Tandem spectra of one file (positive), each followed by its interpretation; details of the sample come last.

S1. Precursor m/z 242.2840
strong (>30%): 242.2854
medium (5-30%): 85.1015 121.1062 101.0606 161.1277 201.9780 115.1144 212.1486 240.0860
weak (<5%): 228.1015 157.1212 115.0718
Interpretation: Composition C16H36N+; not identified further. Retention 522 s.

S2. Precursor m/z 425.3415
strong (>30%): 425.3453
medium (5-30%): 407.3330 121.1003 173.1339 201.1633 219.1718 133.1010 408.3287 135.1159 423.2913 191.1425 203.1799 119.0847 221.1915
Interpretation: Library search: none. No confident formula. Neutral losses: H2O to 407.3330. By mass alone: 133.1010 C10H13+. Retention 522 s.

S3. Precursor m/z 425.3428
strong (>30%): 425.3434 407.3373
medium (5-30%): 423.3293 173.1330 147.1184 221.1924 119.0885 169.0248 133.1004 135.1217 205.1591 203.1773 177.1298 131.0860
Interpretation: Tentative composition C29H45O2+. Retention 524 s.

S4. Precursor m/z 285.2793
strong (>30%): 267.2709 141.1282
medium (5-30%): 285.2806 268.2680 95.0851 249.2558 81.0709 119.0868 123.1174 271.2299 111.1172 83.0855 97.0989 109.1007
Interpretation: C18H37O2+; most likely C18H36O2 as [M+H]+. No structure assigned. Retention 531 s.

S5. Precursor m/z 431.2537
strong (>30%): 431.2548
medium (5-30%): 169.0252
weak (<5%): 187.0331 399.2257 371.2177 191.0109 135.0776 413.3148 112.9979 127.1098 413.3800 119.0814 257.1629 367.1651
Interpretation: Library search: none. No confident formula. Neutral losses: CH4O to 399.2257. Retention 529 s.

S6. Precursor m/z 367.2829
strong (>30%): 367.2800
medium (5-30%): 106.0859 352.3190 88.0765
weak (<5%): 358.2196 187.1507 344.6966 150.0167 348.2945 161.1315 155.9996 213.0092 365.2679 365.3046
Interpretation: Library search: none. No confident formula. By mass alone: 106.0859 C4H12NO2+, 88.0765 C4H10NO+. Retention 524 s.

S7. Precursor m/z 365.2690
strong (>30%): 123.0444 [C7H7O2+] 333.2442 [C21H33O3+] 365.2686 [precursor]
medium (5-30%): 363.2522 239.0973 334.2465 124.0479 363.2827 167.0302 149.0592 [C9H9O2+] 223.0976 [C12H15O4+] 305.2465 [C20H33O2+] 295.1532 137.0580
Interpretation: C22H37O4+; most likely C22H36O4 as [M+H]+. No structure assigned. Retention 513 s.

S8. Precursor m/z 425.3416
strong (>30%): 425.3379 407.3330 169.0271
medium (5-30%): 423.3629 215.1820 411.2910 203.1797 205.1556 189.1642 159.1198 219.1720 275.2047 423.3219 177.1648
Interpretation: Composition C29H45O2+; not identified further. Retention 525 s.

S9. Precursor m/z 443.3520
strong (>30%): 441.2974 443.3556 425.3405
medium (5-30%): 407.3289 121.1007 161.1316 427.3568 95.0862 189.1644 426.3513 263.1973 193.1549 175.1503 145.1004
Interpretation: Tentative composition C29H47O3+. This scan alone may not settle the call. Retention 524 s.

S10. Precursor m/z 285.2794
strong (>30%): 267.2704 [C18H35O+] 268.2726 141.1272 [C9H17O+]
medium (5-30%): 81.0714 249.2589 [C18H33+] 285.2809 [precursor] 242.1259 83.0879 102.0555 95.0867 [C7H11+] 111.1155 [C8H15+] 123.1150 168.9594 247.1714
Interpretation: C18H37O2+; most likely C18H36O2 as [M+H]+. No structure assigned. Retention 528 s.

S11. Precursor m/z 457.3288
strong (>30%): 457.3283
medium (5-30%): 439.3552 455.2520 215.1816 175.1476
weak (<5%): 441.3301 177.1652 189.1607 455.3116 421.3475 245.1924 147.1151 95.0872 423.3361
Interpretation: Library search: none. No confident formula. Retention 514 s.

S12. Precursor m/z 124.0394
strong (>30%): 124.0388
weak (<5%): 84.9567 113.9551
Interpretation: Tentative composition C6H6NO2+. This scan alone may not settle the call. Retention 528 s.

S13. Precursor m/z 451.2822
strong (>30%): 339.2888 [C21H39O3+] 169.0258 [C4H10O5P+] 433.2726 [C22H42O6P+] 113.0013
medium (5-30%): 434.2778 340.2903 449.2765 187.0344 339.2481 149.1326 [C11H17+] 265.2322 341.2949 431.3650 163.1097
Interpretation: C22H44O7P+; most likely C22H43O7P as [M+H]+. No structure assigned. Retention 517 s.
Structure candidates for C22H43O7P [M+H]+, most likely first: CCCCCCCCC=CCCCCCCCC(=O)OCC(O)COP(=O)(O)OC, p=30% | CCCCCCCCC=CCCCCCCCC(=O)OC(CO)COP(=O)(O)OC, p=25% | CCCCCCCCC=CCCCCCCCC(=O)OCC(O)COCP(=O)(O)O, p=8% | none of these, p=37%

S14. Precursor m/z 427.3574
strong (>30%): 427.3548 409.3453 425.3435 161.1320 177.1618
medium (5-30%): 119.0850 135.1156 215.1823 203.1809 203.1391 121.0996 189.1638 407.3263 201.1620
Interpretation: C29H47O2+; most likely C29H46O2 as [M+H]+. No structure assigned. Retention 519 s.

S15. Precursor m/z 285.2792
strong (>30%): 267.2694 [C18H35O+] 141.1282 [C9H17O+]
medium (5-30%): 81.0698 [C6H9+] 268.2684 285.2809 [precursor] 249.2558 [C18H33+] 123.1170 [C9H15+] 75.0460 267.2283 87.0822 109.1056 233.1196 242.1246 276.1427
Interpretation: C18H37O2+; most likely C18H36O2 as [M+H]+. No structure assigned. Retention 529 s.

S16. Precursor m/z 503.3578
strong (>30%): 249.2587 [C18H33+] 393.3007 [C24H41O4+] 95.0856 [C7H11+] 501.3595 465.3356 411.3096 [C24H43O5+] 123.1198 109.1006 [C8H13+] 129.0547 [C6H9O3+] 341.3048 [C21H41O3+]
medium (5-30%): 121.0999 [C9H13+] 133.1019 [C10H13+] 471.3256 111.0450 [C6H7O2+]
Interpretation: Tentative composition C27H51O8+. This scan alone may not settle the call. Retention 520 s.

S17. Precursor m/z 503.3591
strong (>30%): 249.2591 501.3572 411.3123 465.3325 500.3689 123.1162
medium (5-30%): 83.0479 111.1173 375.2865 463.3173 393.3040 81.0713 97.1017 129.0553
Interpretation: Tentative composition C27H51O8+. This scan alone may not settle the call. Retention 519 s.

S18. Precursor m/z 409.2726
strong (>30%): 169.0268 [C4H10O5P+]
medium (5-30%): 112.9998 [CH6O4P+] 409.2744 [precursor] 297.2794 [C19H37O2+] 170.0285
weak (<5%): 97.1032 407.3339 221.2229 145.1012 111.1147 203.1788 125.1314 223.2339
Interpretation: Tentative composition C20H42O6P+. Retention 525 s.
Structure candidates for C20H41O6P [M+H]+, most likely first: CCCCCCCCCCCCCCCC1OCC(COP(=O)(O)OC)O1 (in silico), p=16% | none of these, p=84%

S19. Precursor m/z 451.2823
strong (>30%): 339.2893 [C21H39O3+] 169.0247 [C4H10O5P+] 433.2709 [C22H42O6P+] 112.9991 [CH6O4P+]
medium (5-30%): 340.2940 187.0375 135.1156 [C10H15+] 434.2700 229.1311 83.0851 [C6H11+] 337.2767 121.1019 [C9H13+] 170.0320 107.0854 [C8H11+]
Interpretation: [M+H]+ of C22H43O7P; a weak lead is CCCCCCCCC=CCCCCCCCC(=O)OCC(O)COP(=O)(O)OC or something close to it. Class: Glycerophospholipids. Retention 518 s.
Structure candidates for C22H43O7P [M+H]+, most likely first: CCCCCCCCC=CCCCCCCCC(=O)OCC(O)COP(=O)(O)OC, p=59% | CCCCCCCCC=CCCCCCCCC(=O)OC(CO)COP(=O)(O)OC, p=7% | none of these, p=34%

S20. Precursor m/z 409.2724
strong (>30%): 169.0260 [C4H10O5P+]
medium (5-30%): 113.0002 [CH6O4P+] 409.2715 [precursor] 297.2803 [C19H37O2+] 97.1015 [C7H13+]
weak (<5%): 170.0293 221.2262 [C16H29+] 298.2741 95.0848 125.1344 407.3323 111.1173 123.1174
Interpretation: Tentative composition C20H42O6P+. Retention 526 s.
Structure candidates for C20H41O6P [M+H]+, most likely first: CCCCCCCCCCCCCCCC1OCC(COP(=O)(O)OC)O1 (in silico), p=16% | none of these, p=84%

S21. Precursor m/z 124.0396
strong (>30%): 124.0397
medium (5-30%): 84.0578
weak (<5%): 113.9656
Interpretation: Tentative composition C6H6NO2+. This scan alone may not settle the call. Retention 519 s.

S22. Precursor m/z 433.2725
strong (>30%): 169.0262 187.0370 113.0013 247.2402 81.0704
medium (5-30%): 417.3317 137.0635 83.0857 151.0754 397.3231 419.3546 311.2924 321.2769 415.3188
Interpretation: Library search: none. No confident formula. By mass alone: 83.0857 C6H11+, 81.0704 C6H9+. Retention 517 s.

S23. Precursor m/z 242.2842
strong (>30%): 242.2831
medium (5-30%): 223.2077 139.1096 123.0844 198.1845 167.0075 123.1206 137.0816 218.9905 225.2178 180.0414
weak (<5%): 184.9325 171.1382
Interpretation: Tentative composition C16H36N+. Retention 518 s.

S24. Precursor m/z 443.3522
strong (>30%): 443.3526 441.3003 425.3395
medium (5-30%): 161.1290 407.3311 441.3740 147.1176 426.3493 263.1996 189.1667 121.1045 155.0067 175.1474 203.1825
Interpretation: Composition C29H47O3+; not identified further. Retention 525 s.

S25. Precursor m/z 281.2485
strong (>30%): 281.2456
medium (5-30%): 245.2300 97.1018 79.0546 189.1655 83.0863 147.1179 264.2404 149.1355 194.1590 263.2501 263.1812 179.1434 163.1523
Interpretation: Tentative composition C18H33O2+. Retention 529 s.

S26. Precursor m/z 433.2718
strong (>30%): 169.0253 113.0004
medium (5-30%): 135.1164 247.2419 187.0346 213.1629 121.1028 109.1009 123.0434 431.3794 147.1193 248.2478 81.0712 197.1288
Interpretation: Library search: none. No confident formula. By mass alone: 109.1009 C8H13+, 81.0712 C6H9+. Retention 519 s.

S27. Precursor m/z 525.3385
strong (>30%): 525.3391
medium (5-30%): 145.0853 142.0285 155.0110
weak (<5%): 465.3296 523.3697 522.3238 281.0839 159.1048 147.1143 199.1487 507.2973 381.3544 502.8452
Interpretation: Tentative composition C27H50NaO8+. Another ion of the same compound would help confirm this. Retention 521 s.

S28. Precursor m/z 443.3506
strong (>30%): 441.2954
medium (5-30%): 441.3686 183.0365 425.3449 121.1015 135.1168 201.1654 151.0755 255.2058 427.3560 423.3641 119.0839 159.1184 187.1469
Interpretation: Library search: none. No confident formula. By mass alone: 135.1168 C10H15+, 121.1015 C9H13+. Retention 526 s.

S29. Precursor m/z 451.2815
strong (>30%): 339.2885 [C21H39O3+] 169.0265 [C4H10O5P+] 433.2707 [C22H42O6P+] 113.0005 [CH6O4P+]
medium (5-30%): 340.2911 449.2753 137.0597 [C8H9O2+] 187.0364 [C4H12O6P+] 265.2520 [C18H33O+] 417.3477 135.1128
weak (<5%): 403.3376 387.3269 170.0276
Interpretation: [M+H]+ of C22H43O7P; a weak lead is CCCCCCCCC=CCCCCCCCC(=O)OCC(O)COP(=O)(O)OC or something close to it. Class: Glycerophospholipids. Retention 515 s.
Structure candidates for C22H43O7P [M+H]+, most likely first: CCCCCCCCC=CCCCCCCCC(=O)OCC(O)COP(=O)(O)OC, p=61% | CCCCCCCCC=CCCCCCCCC(=O)OC(CO)COP(=O)(O)OC, p=7% | none of these, p=32%

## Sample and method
Organism: Mus musculus
Mass spectrometer: maXis
Study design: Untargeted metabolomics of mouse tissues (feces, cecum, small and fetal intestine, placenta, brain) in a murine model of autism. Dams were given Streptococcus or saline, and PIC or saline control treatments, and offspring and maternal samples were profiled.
Sample metadata: material: cecum; treatment: control with PIC
Dataset: CalTech murine model autism study
